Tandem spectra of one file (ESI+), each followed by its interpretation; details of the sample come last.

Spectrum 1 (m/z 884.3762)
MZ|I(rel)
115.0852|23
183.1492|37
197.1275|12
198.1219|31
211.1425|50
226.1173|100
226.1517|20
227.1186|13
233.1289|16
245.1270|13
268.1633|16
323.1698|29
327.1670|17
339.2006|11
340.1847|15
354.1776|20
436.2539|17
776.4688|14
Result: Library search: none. Formula: undetermined. It comes off at 5.0 min.

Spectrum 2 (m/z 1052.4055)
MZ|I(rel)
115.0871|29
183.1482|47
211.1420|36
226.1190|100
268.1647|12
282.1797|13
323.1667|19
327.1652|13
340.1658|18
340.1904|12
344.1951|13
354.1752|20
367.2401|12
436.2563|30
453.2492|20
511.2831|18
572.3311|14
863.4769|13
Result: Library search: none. Formula: undetermined. Small ions: 115.0871 C5H11N2O+. It comes off at 5.0 min.

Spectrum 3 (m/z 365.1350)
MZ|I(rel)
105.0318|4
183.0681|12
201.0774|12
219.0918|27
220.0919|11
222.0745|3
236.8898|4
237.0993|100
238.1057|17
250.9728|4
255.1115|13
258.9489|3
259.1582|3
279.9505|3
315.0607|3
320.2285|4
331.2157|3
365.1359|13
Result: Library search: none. Tentative formulas, best first: C17H21N2O7+ 0.23. It comes off at 5.2 min.

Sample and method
Species: Homo sapiens
MS platform: maXis
Sample: clinical group: healthy; method: positive ESI, C18 RP-UPLC, maXis Impact, 5 uL injection; material: breast milk; extract: methanol-water (4:1)
